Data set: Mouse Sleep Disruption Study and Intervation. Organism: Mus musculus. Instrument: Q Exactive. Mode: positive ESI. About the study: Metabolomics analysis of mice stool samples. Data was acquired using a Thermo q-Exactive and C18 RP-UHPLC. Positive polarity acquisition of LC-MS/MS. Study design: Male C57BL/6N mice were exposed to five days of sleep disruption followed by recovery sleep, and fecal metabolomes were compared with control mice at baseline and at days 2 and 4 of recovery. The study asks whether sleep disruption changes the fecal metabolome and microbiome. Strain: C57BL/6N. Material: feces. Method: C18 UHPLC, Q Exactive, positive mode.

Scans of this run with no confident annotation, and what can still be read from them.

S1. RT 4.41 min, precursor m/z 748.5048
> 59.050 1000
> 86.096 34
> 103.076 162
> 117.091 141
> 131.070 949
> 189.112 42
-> Low-mass fragments fit 103.076 C5H11O2+, 59.050 C3H7O+.

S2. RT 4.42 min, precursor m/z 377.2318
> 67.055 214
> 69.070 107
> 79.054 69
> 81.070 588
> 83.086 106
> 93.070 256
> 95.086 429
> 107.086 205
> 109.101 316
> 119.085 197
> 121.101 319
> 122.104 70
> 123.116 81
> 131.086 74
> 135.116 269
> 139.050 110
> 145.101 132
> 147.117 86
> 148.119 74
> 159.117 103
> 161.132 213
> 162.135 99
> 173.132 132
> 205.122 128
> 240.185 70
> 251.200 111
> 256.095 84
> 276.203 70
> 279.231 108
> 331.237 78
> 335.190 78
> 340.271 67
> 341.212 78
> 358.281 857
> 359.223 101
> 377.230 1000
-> Best ion formula, uncertain: C20H34NaO5+. This ion alone may not settle the call. Confidence 0.63.
Peak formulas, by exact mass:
  377.230 = C20H34NaO5+ precursor
  279.231 = C18H31O2+
  251.200 = C16H27O2+
  205.122 = C13H17O2+
  173.132 = C13H17+
  161.132 = C12H17+
  159.117 = C12H15+
  147.117 = C11H15+
  145.101 = C11H13+
  135.116 = C10H15+
  131.086 = C10H11+
  123.116 = C9H15+
  121.101 = C9H13+
  119.085 = C9H11+
  109.101 = C8H13+
  107.086 = C8H11+
  95.086 = C7H11+
  93.070 = C7H9+
  83.086 = C6H11+
  81.070 = C6H9+
  79.054 = C6H7+
  69.070 = C5H9+
  67.055 = C5H7+

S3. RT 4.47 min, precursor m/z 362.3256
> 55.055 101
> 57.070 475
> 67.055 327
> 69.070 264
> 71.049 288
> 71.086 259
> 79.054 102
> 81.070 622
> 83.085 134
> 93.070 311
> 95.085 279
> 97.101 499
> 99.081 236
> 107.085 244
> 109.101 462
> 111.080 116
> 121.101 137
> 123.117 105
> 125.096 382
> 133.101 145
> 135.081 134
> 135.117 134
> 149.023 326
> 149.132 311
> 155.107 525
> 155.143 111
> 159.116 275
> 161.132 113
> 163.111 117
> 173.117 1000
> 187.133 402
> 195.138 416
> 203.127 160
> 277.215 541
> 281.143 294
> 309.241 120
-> Ion C20H44NO4+, likely [M+NH4]+ of C20H40O4; structure open. A better scan would help confirm this. Confidence 0.80.
Peak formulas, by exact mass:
  195.138 = C12H19O2+
  187.133 = C10H19O3+
  173.117 = C9H17O3+
  163.111 = C11H15O+
  161.132 = C12H17+
  159.116 = C12H15+
  155.143 = C10H19O+
  155.107 = C9H15O2+
  149.132 = C11H17+
  135.117 = C10H15+
  135.081 = C9H11O+
  133.101 = C10H13+
  125.096 = C8H13O+
  123.117 = C9H15+
  121.101 = C9H13+
  111.080 = C7H11O+
  109.101 = C8H13+
  107.085 = C8H11+
  99.081 = C6H11O+
  97.101 = C7H13+
  95.085 = C7H11+
  93.070 = C7H9+
  83.085 = C6H11+
  81.070 = C6H9+
  79.054 = C6H7+
  71.086 = C5H11+
  71.049 = C4H7O+
  69.070 = C5H9+
  67.055 = C5H7+
  57.070 = C4H9+
  55.055 = C4H7+
